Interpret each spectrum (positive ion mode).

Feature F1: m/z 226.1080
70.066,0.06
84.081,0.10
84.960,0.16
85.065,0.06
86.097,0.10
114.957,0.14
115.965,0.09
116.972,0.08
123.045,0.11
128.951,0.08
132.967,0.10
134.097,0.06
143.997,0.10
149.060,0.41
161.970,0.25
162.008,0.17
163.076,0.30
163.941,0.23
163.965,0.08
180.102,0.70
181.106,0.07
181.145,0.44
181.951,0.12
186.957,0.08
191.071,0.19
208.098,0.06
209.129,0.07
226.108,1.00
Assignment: Tentative composition C11H16NO4+. This spectrum alone may not be enough to confirm it. RT 1.3 min.

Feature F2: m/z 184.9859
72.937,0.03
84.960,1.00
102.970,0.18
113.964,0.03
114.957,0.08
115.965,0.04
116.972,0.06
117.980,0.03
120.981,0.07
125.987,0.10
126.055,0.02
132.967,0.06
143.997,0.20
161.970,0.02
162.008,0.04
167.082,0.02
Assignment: Reads as inorganic or metal-containing ion. RT 1.3 min.

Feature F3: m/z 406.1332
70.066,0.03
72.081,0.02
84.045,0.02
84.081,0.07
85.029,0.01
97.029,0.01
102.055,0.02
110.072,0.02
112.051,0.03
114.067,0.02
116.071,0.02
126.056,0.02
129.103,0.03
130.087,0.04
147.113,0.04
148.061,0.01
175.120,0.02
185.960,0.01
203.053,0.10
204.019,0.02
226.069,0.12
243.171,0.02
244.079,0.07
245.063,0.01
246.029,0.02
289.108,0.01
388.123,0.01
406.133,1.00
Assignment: [M+Na]+ of C14H25NO11; probably Glycan Lacto-N-biose, CC(=O)NC1C(O)OC(CO)C(O)C1OC1OC(CO)C(O)C(O)C1O or a near isomer. Class: Organooxygen compounds. RT 0.3 min.
Assigned peaks: 70.066 C4H8N+; 72.081 C4H10N+; 84.045 C4H6NO+; 84.081 C5H10N+; 85.029 C4H5O2+; 97.029 C5H5O2+; 102.055 C4H8NO2+; 116.071 C5H10NO2+; 126.056 C6H8NO2+; 130.087 C6H12NO2+; 148.061 C5H10NO4+; 203.053 C6H12NaO6+; 226.069 C8H13NNaO5+ (C6H12O6 lost); 244.079 C8H15NNaO6+ (C6H10O5 lost); 388.123 C14H23NNaO10+ (H2O lost); 406.133 C14H25NNaO11+ precursor
Candidates for C14H25NO11 [M+Na]+, with the chance of each: GlcNAcbeta1-3Galbeta, CC(=O)NC1C(OC2C(O)C(O)OC(CO)C2O)OC(CO)C(O)C1O 18%; beta-GalNAc-(1->4)-Gal, CC(=O)NC1C(OC2C(CO)OC(O)C(O)C2O)OC(CO)C(O)C1O 6%; Glycan Lacto-N-biose, CC(=O)NC1C(O)OC(CO)C(O)C1OC1OC(CO)C(O)C(O)C1O 4%; 1D-myo-inositol 2-acetamido-2-deoxy-glucopyranoside, CC(=O)NC1C(OC2C(O)C(O)C(O)C(O)C2O)OC(CO)C(O)C1O 3%; CC(=O)NC1C(CO)OC(O)C(O)C1OC1OC(CO)C(O)C(O)C1O 3%; other 66%

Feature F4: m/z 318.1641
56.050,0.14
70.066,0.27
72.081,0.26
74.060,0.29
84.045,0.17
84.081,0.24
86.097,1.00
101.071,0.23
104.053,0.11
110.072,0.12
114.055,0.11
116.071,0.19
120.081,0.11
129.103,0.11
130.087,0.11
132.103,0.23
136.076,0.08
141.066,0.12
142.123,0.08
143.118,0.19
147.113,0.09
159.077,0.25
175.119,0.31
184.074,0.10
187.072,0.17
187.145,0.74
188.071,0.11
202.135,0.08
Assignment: Small ions: 147.113 C6H15N2O2+, 143.118 C7H15N2O+, 136.076 C8H10NO+, 132.103 C6H14NO2+, 130.087 C6H12NO2+, 129.103 C6H13N2O+, 120.081 C8H10N+, 116.071 C5H10NO2+, 114.055 C5H8NO2+, 110.072 C5H8N3+, 101.071 C4H9N2O+, 86.097 C5H12N+, 84.081 C5H10N+, 84.045 C4H6NO+, 74.060 C3H8NO+, 72.081 C4H10N+, 70.066 C4H8N+, 56.050 C3H6N+. Commonly read as 84.081 (lysine or pipecolate immonium), 84.045 (glutamate or glutamine fragment), 70.066 (proline immonium), though other structures fit. No confident formula. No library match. RT 1.0 min.

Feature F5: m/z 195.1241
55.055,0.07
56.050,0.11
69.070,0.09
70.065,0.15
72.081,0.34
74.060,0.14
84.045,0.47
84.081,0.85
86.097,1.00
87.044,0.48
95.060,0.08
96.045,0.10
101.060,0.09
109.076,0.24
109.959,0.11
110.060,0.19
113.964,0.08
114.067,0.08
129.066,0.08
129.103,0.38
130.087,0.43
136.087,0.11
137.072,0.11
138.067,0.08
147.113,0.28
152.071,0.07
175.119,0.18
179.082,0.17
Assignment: Small ions: 152.071 C8H10NO2+, 138.067 C6H8N3O+, 137.072 C7H9N2O+, 136.087 C7H10N3+, 130.087 C6H12NO2+, 114.067 C4H8N3O+, 110.060 C6H8NO+, 109.076 C6H9N2+, 96.045 C5H6NO+, 95.060 C5H7N2+, 86.097 C5H12N+, 84.081 C5H10N+, 84.045 C4H6NO+, 74.060 C3H8NO+, 72.081 C4H10N+, 70.065 C4H8N+, 56.050 C3H6N+. Commonly read as 86.097 (leucine or isoleucine immonium), 84.081 (lysine or pipecolate immonium), 84.045 (glutamate or glutamine fragment), though other structures fit. No confident formula. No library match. RT 0.4 min.

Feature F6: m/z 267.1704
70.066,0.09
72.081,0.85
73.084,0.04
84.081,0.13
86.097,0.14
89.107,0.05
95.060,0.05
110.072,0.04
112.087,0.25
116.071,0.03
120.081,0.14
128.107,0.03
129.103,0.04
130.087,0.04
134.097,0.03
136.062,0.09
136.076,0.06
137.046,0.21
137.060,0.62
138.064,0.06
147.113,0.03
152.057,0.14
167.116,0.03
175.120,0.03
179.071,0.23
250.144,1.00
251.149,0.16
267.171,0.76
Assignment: Tentatively COc1cc(CCC(=O)NCCCCN)ccc1O (C14H22N2O3, [M+H]+). Class: Phenols. RT 0.9 min.
Assigned peaks: 70.066 C4H8N+ (C10H15NO3 lost); 72.081 C4H10N+ (C10H13NO3 lost); 84.081 C5H10N+ (C9H13NO3 lost); 86.097 C5H12N+ (C9H11NO3 lost); 89.107 C4H13N2+ (C10H10O3 lost); 95.060 C5H7N2+ (C9H16O3 lost); 120.081 C8H10N+ (C6H13NO3 lost); 129.103 C6H13N2O+ (C8H10O2 lost); 130.087 C6H12NO2+ (C8H11NO lost); 136.076 C8H10NO+ (C6H13NO2 lost); 137.060 C8H9O2+ (C6H14N2O lost); 179.071 C10H11O3+ (C4H12N2 lost); 250.144 C14H20NO3+ (NH3 lost); 267.171 C14H23N2O3+ precursor
Candidates for C14H22N2O3 [M+H]+, with the chance of each: COc1cc(CCC(=O)NCCCCN)ccc1O 59%; COc1ccc(CCC(=O)NCCCCN)cc1O (in silico) 4%; other 37%

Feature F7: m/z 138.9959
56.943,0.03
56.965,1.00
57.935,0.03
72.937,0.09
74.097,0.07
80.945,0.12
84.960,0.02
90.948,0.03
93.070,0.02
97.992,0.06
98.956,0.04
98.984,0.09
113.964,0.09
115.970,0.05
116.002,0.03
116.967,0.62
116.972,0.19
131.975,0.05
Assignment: Reads as inorganic or metal-containing ion. RT 0.2 min.

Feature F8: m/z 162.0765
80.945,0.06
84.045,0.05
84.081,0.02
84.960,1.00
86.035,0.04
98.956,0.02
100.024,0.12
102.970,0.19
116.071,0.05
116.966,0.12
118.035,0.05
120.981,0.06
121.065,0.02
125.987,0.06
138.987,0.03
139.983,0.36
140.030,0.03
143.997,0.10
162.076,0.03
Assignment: Tentative composition C6H12NO4+. Much of the strong signal is not assigned to this ion. RT 0.9 min.

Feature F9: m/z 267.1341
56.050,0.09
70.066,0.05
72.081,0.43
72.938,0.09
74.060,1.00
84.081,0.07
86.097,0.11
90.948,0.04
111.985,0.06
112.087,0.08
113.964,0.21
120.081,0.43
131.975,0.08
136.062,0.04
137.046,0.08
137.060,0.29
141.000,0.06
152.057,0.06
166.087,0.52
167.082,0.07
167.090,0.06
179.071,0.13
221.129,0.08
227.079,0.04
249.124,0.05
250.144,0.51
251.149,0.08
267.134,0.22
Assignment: [M+H]+ of C13H18N2O4; probably H-Thr-Phe-OH, CC(O)C(N)C(=O)NC(Cc1ccccc1)C(=O)O or a near isomer. Class: Carboxylic acids and derivatives. RT 1.1 min.
Assigned peaks: 56.050 C3H6N+; 70.066 C4H8N+ (C9H11NO4 lost); 72.081 C4H10N+ (C9H9NO4 lost); 74.060 C3H8NO+ (C10H11NO3 lost); 84.081 C5H10N+ (C8H9NO4 lost); 86.097 C5H12N+ (C8H7NO4 lost); 120.081 C8H10N+ (C5H9NO4 lost); 137.060 C8H9O2+ (C5H10N2O2 lost); 166.087 C9H12NO2+ (C4H7NO2 lost); 167.082 C8H11N2O2+ (C5H8O2 lost); 179.071 C10H11O3+ (C3H8N2O lost); 221.129 C12H17N2O2+ (CH2O2 lost); 249.124 C13H17N2O3+ (H2O lost); 267.134 C13H19N2O4+ precursor
Candidates for C13H18N2O4 [M+H]+, with the chance of each: H-Thr-Phe-OH, CC(O)C(N)C(=O)NC(Cc1ccccc1)C(=O)O 79%; other 21%

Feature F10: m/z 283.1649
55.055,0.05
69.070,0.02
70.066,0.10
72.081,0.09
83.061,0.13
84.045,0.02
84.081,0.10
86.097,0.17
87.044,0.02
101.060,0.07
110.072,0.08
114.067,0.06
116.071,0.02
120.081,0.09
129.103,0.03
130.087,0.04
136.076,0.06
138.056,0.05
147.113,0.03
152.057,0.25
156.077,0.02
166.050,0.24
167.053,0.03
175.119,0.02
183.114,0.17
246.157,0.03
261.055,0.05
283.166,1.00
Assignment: Tentative composition C14H23N2O4+. RT 1.1 min.
Assigned peaks: 55.055 C4H7+; 69.070 C5H9+; 70.066 C4H8N+; 72.081 C4H10N+; 83.061 C4H7N2+; 84.045 C4H6NO+ (C10H17NO3 lost); 84.081 C5H10N+ (C9H13NO4 lost); 86.097 C5H12N+ (C9H11NO4 lost); 87.044 C4H7O2+ (C10H16N2O2 lost); 101.060 C5H9O2+ (C9H14N2O2 lost); 116.071 C5H10NO2+ (C9H13NO2 lost); 120.081 C8H10N+ (C6H13NO4 lost); 129.103 C6H13N2O+ (C8H10O3 lost); 130.087 C6H12NO2+ (C8H11NO2 lost); 136.076 C8H10NO+ (C6H13NO3 lost); 138.056 C7H8NO2+ (C7H15NO2 lost); 147.113 C6H15N2O2+ (C8H8O2 lost); 166.050 C8H8NO3+ (C6H15NO lost); 183.114 C9H15N2O2+ (C5H8O2 lost); 283.166 C14H23N2O4+ precursor

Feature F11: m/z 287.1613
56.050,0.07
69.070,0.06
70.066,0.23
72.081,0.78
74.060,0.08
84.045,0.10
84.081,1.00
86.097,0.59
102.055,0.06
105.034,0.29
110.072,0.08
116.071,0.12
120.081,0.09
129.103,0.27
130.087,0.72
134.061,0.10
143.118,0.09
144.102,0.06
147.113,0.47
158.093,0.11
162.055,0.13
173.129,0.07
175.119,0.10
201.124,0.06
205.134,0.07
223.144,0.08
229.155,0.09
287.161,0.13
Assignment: Ion C13H23N2O5+, likely [M+H]+ of C13H22N2O5; structure open. Class: Carboxylic acids and derivatives. RT 0.8 min.
Assigned peaks: 56.050 C3H6N+; 69.070 C5H9+; 70.066 C4H8N+; 72.081 C4H10N+; 74.060 C3H8NO+; 84.045 C4H6NO+; 84.081 C5H10N+; 86.097 C5H12N+; 102.055 C4H8NO2+ (C9H15NO3 lost); 105.034 C7H5O+ (C6H18N2O4 lost); 116.071 C5H10NO2+ (C8H13NO3 lost); 120.081 C8H10N+ (C5H13NO5 lost); 129.103 C6H13N2O+ (C7H10O4 lost); 130.087 C6H12NO2+ (C7H11NO3 lost); 134.061 C8H8NO+ (C5H15NO4 lost); 143.118 C7H15N2O+ (C6H8O4 lost); 144.102 C7H14NO2+ (C6H9NO3 lost); 147.113 C6H15N2O2+ (C7H8O3 lost); 173.129 C8H17N2O2+ (C5H6O3 lost); 201.124 C9H17N2O3+ (C4H6O2 lost); 205.134 C12H17N2O+ (CH6O4 lost); 223.144 C12H19N2O2+ (CH2O2 + H2O lost); 229.155 C11H21N2O3+ (C2H2O2 lost); 287.161 C13H23N2O5+ precursor

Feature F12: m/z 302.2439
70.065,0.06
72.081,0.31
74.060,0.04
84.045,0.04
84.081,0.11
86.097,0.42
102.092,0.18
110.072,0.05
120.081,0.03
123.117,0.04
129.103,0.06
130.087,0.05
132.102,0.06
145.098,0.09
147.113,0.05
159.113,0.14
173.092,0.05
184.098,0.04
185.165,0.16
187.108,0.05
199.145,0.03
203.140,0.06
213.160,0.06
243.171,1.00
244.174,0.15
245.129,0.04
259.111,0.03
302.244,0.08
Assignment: Precursor loses C3H9N to 243.171. Small ions: 159.113 C7H15N2O2+, 147.113 C6H15N2O2+, 145.098 C6H13N2O2+, 132.102 C6H14NO2+, 130.087 C6H12NO2+, 129.103 C6H13N2O+, 102.092 C5H12NO+, 86.097 C5H12N+, 84.081 C5H10N+, 72.081 C4H10N+, 70.065 C4H8N+. Commonly read as 86.097 (leucine or isoleucine immonium), though other structures fit. Tentative formulas, best first: C15H32N3O3+ (94% of fragment height). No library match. RT 0.9 min.

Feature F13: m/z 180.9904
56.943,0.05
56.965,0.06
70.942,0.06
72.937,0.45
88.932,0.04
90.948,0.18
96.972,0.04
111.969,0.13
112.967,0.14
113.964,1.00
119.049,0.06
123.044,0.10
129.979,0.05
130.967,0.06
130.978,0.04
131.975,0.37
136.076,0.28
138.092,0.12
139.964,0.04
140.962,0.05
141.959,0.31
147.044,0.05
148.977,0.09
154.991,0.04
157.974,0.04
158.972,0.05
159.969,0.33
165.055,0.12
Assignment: Reads as inorganic or metal-containing ion. RT 0.8 min.

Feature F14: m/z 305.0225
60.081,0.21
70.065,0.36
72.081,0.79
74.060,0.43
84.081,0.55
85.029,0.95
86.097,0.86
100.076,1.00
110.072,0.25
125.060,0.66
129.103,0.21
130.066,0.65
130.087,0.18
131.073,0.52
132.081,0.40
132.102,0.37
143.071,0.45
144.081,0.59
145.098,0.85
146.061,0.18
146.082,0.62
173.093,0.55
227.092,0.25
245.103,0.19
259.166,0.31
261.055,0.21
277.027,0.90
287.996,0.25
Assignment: Precursor loses NH3 to 287.996, CO to 277.027. Small ions: 130.066 C9H8N+, 100.076 C5H10NO+, 86.097 C5H12N+, 85.029 C4H5O2+, 84.081 C5H10N+, 74.060 C3H8NO+, 72.081 C4H10N+, 70.065 C4H8N+, 60.081 C3H10N+. Commonly read as 130.066 (indole methylene), 86.097 (leucine or isoleucine immonium), 85.029 (the acylcarnitine marker), though other structures fit. No confident formula. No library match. RT 1.1 min.

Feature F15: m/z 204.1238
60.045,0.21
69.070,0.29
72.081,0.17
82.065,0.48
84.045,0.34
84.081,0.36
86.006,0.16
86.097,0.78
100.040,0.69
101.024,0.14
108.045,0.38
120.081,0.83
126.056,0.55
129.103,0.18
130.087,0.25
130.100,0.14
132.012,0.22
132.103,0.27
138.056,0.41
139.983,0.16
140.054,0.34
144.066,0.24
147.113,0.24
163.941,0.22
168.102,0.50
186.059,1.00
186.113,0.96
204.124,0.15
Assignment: The ion is C9H18NO4+. RT 0.8 min.
Assigned peaks: 60.045 C2H6NO+ (C7H12O3 lost); 69.070 C5H9+ (C4H9NO4 lost); 72.081 C4H10N+ (C5H8O4 lost); 82.065 C5H8N+ (C4H10O4 lost); 84.045 C4H6NO+ (C5H12O3 lost); 84.081 C5H10N+ (C4H8O4 lost); 86.097 C5H12N+ (C4H6O4 lost); 100.040 C4H6NO2+ (C5H12O2 lost); 101.024 C4H5O3+ (C5H13NO lost); 108.045 C6H6NO+ (C3H12O3 lost); 120.081 C8H10N+ (CH8O4 lost); 126.056 C6H8NO2+ (C3H10O2 lost); 130.087 C6H12NO2+ (C3H6O2 lost); 132.103 C6H14NO2+ (C3H4O2 lost); 138.056 C7H8NO2+ (C2H10O2 lost); 144.066 C6H10NO3+ (C3H8O lost); 168.102 C9H14NO2+ (2 H2O lost); 186.113 C9H16NO3+ (H2O lost); 204.124 C9H18NO4+ precursor

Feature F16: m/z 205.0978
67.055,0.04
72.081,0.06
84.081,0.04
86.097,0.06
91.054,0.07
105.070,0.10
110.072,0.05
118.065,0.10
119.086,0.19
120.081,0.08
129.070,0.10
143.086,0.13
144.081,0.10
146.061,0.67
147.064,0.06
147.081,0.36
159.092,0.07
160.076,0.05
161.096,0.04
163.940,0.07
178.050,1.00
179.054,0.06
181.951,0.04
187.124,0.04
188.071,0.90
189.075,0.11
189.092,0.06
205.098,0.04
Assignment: [M+H]+ of C11H12N2O2, probably Tryptophan, NC(Cc1c[nH]c2ccccc12)C(=O)O. Class: Indoles and derivatives. RT 1.4 min.
Assigned peaks: 67.055 C5H7+ (C6H6N2O2 lost); 84.081 C5H10N+ (C6H3NO2 lost); 91.054 C7H7+ (C4H6N2O2 lost); 105.070 C8H9+ (C3H4N2O2 lost); 118.065 C8H8N+ (*c1c[nH]c2ccccc12); 119.086 C9H11+ (C2H2N2O2 lost); 120.081 C8H10N+ (C3H3NO2 lost); 129.070 C10H9+ (CH4N2O2 lost); 144.081 C10H10N+ (CH3NO2 lost); 146.061 C9H8NO+ (C2H5NO lost); 147.081 C10H11O+ (CH2N2O lost); 159.092 C10H11N2+ tryptophan immonium; 160.076 C10H10NO+ (CH3NO lost); 188.071 C11H10NO2+ (NH3 lost); 205.098 C11H13N2O2+ precursor
Candidates for C11H12N2O2 [M+H]+, with the chance of each: Tryptophan, NC(Cc1c[nH]c2ccccc12)C(=O)O 84%; other 16%

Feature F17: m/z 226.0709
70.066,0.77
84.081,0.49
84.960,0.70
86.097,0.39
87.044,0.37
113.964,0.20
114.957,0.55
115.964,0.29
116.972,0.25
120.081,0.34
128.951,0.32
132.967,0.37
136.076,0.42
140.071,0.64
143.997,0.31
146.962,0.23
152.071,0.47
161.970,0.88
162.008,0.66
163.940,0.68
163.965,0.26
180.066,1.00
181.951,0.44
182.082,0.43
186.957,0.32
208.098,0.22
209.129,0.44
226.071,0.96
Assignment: Tentative composition C10H12NO5+. RT 0.9 min.

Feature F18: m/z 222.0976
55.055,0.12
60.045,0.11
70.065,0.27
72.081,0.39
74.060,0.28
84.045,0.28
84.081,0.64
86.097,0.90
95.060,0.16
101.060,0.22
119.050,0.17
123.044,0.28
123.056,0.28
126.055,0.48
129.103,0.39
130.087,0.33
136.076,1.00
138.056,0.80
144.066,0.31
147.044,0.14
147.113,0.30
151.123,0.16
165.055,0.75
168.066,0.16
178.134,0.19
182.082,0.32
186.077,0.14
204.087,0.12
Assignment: The ion is C8H16NO6+. Class: Organooxygen compounds. RT 0.3 min.
Assigned peaks: 55.055 C4H7+ (C4H9NO6 lost); 60.045 C2H6NO+ (C6H10O5 lost); 70.065 C4H8N+ (C4H8O6 lost); 72.081 C4H10N+ (C4H6O6 lost); 74.060 C3H8NO+ (C5H8O5 lost); 84.045 C4H6NO+ (C4H10O5 lost); 84.081 C5H10N+ (C3H6O6 lost); 86.097 C5H12N+ (C3H4O6 lost); 101.060 C5H9O2+ (C3H7NO4 lost); 123.044 C7H7O2+ (CH9NO4 lost); 126.055 C6H8NO2+ (C2H8O4 lost); 130.087 C6H12NO2+ (C2H4O4 lost); 138.056 C7H8NO2+ (CH8O4 lost); 144.066 C6H10NO3+ (C2H6O3 lost); 168.066 C8H10NO3+ (3 H2O lost); 186.077 C8H12NO4+ (2 H2O lost); 204.087 C8H14NO5+ (H2O lost)

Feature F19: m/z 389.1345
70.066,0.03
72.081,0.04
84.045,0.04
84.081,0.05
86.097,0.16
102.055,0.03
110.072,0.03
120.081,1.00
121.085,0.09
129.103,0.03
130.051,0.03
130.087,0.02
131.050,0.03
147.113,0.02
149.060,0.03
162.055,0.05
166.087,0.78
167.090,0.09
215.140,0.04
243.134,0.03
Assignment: Small ions: 120.081 C8H10N+, 86.097 C5H12N+, 84.081 C5H10N+. Commonly read as 120.081 (phenylalanine immonium), 86.097 (leucine or isoleucine immonium), though other structures fit. No confident formula. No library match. RT 0.5 min.

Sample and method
Source: Mus musculus
MS platform: Q Exactive
Preparation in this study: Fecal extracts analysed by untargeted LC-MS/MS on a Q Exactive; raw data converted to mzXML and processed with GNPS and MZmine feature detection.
Sample metadata: material: feces
Dataset: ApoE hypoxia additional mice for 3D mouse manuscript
